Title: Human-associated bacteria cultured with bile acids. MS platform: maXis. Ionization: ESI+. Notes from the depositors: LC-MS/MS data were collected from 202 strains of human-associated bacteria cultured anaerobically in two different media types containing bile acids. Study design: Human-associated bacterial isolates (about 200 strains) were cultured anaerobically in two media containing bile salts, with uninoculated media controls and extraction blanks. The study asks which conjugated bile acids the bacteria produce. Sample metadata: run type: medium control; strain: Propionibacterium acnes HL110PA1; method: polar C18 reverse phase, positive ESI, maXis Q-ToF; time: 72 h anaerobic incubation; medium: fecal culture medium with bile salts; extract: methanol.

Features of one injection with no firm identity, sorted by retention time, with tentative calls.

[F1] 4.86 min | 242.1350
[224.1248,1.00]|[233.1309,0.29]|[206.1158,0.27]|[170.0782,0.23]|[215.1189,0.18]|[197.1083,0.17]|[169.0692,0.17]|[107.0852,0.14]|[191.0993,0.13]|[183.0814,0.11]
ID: Precursor loses H2O to 224.1248. Formula: undetermined. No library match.

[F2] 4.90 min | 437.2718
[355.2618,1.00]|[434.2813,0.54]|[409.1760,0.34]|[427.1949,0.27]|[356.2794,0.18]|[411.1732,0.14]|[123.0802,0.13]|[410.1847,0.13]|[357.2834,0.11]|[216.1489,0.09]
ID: Tentative composition C25H41O4S+. Much of the strong signal is not assigned to this ion.

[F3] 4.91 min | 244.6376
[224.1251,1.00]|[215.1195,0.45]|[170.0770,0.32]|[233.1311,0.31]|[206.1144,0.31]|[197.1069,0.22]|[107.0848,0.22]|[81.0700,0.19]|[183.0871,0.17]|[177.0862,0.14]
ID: Formula: undetermined. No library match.

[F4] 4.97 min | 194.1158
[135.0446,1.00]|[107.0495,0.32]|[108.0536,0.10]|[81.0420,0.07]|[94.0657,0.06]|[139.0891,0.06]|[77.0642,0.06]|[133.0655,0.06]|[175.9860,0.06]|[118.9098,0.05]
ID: Formula: undetermined. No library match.

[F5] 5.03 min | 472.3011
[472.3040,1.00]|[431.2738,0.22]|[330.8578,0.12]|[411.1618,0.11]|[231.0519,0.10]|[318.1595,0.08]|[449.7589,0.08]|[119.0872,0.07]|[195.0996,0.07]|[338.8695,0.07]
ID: Tentative composition C26H43NNaO5+. A better scan would help confirm this.

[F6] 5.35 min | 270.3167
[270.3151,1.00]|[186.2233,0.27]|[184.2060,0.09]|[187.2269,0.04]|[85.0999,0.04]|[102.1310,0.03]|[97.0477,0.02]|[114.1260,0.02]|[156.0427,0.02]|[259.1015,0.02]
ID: Composition C18H40N+; not identified further. A better scan would help confirm this.

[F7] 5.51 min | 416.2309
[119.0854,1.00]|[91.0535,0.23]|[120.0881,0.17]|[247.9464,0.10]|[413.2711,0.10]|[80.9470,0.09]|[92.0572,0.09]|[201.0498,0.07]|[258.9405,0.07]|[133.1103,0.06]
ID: Low-mass fragments fit 119.0854 C9H11+, 91.0535 C7H7+. Often a marker: 91.0535 (benzyl or tropylium); isomers are possible. Formula: undetermined. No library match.

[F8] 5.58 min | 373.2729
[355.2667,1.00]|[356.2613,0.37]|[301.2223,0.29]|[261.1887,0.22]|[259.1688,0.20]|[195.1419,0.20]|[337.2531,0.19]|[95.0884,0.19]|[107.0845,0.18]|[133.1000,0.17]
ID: Composition C24H37O3+; not identified further. Much of the strong signal is not assigned to this ion.

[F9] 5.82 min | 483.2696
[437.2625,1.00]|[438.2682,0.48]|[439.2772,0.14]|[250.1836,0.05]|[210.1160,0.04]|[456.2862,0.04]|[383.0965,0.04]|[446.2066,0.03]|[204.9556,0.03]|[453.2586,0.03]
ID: Precursor loses CH2O2 to 437.2625. Formula candidates: C28H39N2O3S+ 0.13. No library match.

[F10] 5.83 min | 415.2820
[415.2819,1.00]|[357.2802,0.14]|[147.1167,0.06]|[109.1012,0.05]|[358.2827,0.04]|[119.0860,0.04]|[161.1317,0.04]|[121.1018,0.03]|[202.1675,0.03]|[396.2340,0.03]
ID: [M+Na]+ of C24H40O4; a weak lead is ChenoDeoxyCholic acid, CC(CCC(=O)O)C1CCC2C3C(O)CC4CC(O)CCC4(C)C3CCC12C or something close to it. Estimated probability 0.56.
Fragment ions: 109.1012 C8H13+; 119.0860 C9H11+; 121.1018 C9H13+; 147.1167 C11H15+; 161.1317 C12H17+; 357.2802 C24H37O2+ (loss of H3NaO2); 415.2819 precursor
Ranked candidates for C24H40O4 [M+Na]+: Deoxycholic acid, CC(CCC(=O)O)C1CCC2C3CCC4CC(O)CCC4(C)C3CC(O)C12C (7%); ChenoDeoxyCholic acid, CC(CCC(=O)O)C1CCC2C3C(O)CC4CC(O)CCC4(C)C3CCC12C (5%); CC(CC(=O)O)C1CCC2C3CC(O)CC4CC(O)CCC4(C)C3CCC12C (3%); Hyodeoxycholic acid, CC(CCC(=O)O)C1CCC2C3CC(O)C4CC(O)CCC4(C)C3CCC12C (3%); other (82%)

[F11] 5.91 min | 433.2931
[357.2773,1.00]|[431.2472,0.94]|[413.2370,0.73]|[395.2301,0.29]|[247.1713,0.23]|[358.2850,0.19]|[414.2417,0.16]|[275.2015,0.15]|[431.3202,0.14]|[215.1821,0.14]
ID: Composition C24H42NaO5+; not identified further. Another ion of the same compound would help confirm this. Much of the strong signal is not assigned to this ion.

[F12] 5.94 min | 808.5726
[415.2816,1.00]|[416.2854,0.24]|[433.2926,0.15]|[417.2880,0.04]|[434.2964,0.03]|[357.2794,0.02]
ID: Tentative composition C48H80NaO8+. What was isolated is the M+1 isotope of that ion. Estimated probability 0.61.

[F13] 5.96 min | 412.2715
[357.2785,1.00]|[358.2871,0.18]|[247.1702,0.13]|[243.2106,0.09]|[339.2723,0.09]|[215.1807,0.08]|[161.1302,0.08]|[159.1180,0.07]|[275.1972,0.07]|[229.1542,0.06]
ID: Tentative composition C22H38NO6+. A better scan would help confirm this. Much of the strong signal is not assigned to this ion.

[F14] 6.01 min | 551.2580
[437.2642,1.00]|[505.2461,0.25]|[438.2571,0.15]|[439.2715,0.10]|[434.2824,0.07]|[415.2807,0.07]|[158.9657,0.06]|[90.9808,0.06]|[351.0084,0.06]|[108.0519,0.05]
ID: Tentative composition C30H40NaO8+. A better scan would help confirm this. Estimated probability 0.70.
Fragment ions: 437.2642 C26H38NaO4+

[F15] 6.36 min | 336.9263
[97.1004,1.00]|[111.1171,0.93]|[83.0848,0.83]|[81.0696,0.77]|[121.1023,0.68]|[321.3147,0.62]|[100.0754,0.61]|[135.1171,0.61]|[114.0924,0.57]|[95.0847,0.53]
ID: Low-mass fragments fit 135.1171 C10H15+, 111.1171 C8H15+, 97.1004 C7H13+, 95.0847 C7H11+, 83.0848 C6H11+, 81.0696 C6H9+. Formula: undetermined. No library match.

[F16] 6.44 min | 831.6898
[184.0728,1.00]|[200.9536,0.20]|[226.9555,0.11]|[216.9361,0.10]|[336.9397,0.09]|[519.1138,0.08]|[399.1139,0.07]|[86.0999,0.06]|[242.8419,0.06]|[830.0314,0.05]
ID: Tentative composition C47H96N2O7P+.
Fragment ions: 184.0728 C5H15NO4P+

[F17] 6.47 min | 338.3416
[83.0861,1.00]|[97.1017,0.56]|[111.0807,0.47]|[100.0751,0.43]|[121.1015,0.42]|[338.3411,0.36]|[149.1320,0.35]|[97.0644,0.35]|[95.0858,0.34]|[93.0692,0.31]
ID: C22H44NO+; most likely C22H43NO as [M+H]+. No structure assigned. Likely class: Fatty Acyls. Estimated probability 0.96.
Fragment ions: 83.0861 C6H11+; 93.0692 C7H9+; 95.0858 C7H11+; 97.0644 C6H9O+; 97.1017 C7H13+; 100.0751 C5H10NO+; 111.0807 C7H11O+; 121.1015 C9H13+; 149.1320 C11H17+; 338.3411 precursor

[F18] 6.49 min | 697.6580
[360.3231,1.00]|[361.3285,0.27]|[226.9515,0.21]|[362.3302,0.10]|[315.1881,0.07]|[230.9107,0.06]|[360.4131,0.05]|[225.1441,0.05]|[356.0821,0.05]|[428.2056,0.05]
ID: Composition C44H86N2NaO2+; not identified further. A better scan would help confirm this. Estimated probability 0.97.
Fragment ions: 360.3231 C22H43NNaO+

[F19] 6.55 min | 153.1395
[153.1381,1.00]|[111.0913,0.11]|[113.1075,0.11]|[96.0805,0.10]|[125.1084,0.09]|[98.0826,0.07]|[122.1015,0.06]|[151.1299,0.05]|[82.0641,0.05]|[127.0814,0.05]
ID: Composition C9H17N2+; not identified further. A better scan would help confirm this.

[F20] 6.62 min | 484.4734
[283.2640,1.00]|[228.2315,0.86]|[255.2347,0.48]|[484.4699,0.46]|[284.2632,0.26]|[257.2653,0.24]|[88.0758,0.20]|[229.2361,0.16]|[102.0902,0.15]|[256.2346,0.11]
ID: Composition C30H62NO3+; not identified further. A better scan would help confirm this. Estimated probability 0.93.
Fragment ions: 88.0758 C4H10NO+; 228.2315 C14H30NO+; 283.2640 C18H35O2+; 484.4699 precursor

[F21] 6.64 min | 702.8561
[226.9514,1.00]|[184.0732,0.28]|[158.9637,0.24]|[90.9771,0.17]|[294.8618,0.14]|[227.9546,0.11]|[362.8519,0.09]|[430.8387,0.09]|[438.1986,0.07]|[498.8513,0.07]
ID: Reads as salt cluster ion (C7H14O21P2Na9+). A better scan would help confirm this. Estimated probability 0.80.

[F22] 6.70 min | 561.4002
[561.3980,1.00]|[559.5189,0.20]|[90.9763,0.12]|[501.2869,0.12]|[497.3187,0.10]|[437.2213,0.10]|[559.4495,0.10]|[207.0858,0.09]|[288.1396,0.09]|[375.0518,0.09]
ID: Tentative composition C28H58NaO9+. A better scan would help confirm this.

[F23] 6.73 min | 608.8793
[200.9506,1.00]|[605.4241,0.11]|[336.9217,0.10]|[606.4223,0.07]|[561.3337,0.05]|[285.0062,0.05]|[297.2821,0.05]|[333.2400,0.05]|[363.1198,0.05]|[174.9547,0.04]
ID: Reads as inorganic or metal-containing ion. A better scan would help confirm this. Estimated probability 0.78.

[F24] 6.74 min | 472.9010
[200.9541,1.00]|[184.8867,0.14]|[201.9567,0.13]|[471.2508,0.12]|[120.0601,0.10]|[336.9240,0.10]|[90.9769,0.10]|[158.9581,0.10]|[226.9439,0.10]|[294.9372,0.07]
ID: Reads as inorganic or metal-containing ion. A better scan would help confirm this. Estimated probability 0.56.

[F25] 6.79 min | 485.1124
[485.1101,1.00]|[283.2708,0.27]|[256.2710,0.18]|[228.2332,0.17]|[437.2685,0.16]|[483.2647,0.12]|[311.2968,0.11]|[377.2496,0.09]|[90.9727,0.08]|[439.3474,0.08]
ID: Tentative composition C23H21F3N2NaO3S+. Another ion of the same compound would help confirm this. Much of the strong signal is not assigned to this ion.

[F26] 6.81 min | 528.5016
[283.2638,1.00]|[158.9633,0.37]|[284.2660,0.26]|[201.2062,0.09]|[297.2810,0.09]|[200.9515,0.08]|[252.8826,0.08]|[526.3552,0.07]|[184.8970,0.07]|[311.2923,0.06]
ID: Tentative composition C32H66NO4+. A better scan would help confirm this. Estimated probability 0.86.
Fragment ions: 283.2638 C18H35O2+
Ranked candidates for C32H62O4 [M+NH4]+: ethyl 12-dodecanoyloxyoctadecanoate, CCCCCCCCCCCC(=O)OC(CCCCCC)CCCCCCCCCCC(=O)OCC (12%); 4-tetradecanoyloxybutyl tetradecanoate, CCCCCCCCCCCCCC(=O)OCCCCOC(=O)CCCCCCCCCCCCC (10%); diundecan-6-yl decanedioate, CCCCCC(CCCCC)OC(=O)CCCCCCCCC(=O)OC(CCCCC)CCCCC (6%); 3-tetradecanoyloxybutyl tetradecanoate, CCCCCCCCCCCCCC(=O)OCCC(C)OC(=O)CCCCCCCCCCCCC (4%); 1-tridecanoyloxyhexyl tridecanoate, CCCCCCCCCCCCC(=O)OC(CCCCC)OC(=O)CCCCCCCCCCCC (3%); other (65%)

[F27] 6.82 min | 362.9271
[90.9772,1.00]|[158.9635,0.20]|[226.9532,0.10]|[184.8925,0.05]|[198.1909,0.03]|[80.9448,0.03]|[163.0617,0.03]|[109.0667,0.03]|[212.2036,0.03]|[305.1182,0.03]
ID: Reads as inorganic or metal-containing ion. Estimated probability 0.80.

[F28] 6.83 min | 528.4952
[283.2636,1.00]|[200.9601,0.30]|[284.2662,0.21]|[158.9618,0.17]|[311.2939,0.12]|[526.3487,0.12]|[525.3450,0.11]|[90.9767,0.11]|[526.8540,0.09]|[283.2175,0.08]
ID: Tentative composition C32H66NO4+. A better scan would help confirm this. Estimated probability 0.85.
Fragment ions: 283.2636 C18H35O2+; 311.2939 C20H39O2+
Ranked candidates for C32H62O4 [M+NH4]+: 4-tetradecanoyloxybutyl tetradecanoate, CCCCCCCCCCCCCC(=O)OCCCCOC(=O)CCCCCCCCCCCCC (7%); ethyl 12-dodecanoyloxyoctadecanoate, CCCCCCCCCCCC(=O)OC(CCCCCC)CCCCCCCCCCC(=O)OCC (6%); 5-tetradecanoyloxyoctadecanoic acid, CCCCCCCCCCCCCC(=O)OC(CCCCCCCCCCCCC)CCCC(=O)O (5%); diundecan-6-yl decanedioate, CCCCCC(CCCCC)OC(=O)CCCCCCCCC(=O)OC(CCCCC)CCCCC (4%); 3-tetradecanoyloxybutyl tetradecanoate, CCCCCCCCCCCCCC(=O)OCCC(C)OC(=O)CCCCCCCCCCCCC (4%); other (74%)

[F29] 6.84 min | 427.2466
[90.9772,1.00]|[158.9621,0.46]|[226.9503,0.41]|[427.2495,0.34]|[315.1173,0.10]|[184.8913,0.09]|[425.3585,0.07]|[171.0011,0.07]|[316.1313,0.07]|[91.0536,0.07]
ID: Tentative composition C24H36NaO5+. A better scan would help confirm this. Much of the strong signal is not assigned to this ion.

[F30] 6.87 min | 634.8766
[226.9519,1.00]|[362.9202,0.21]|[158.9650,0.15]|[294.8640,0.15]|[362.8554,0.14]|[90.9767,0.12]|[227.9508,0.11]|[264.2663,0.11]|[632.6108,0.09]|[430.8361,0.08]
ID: Reads as inorganic or metal-containing ion. Estimated probability 0.65.
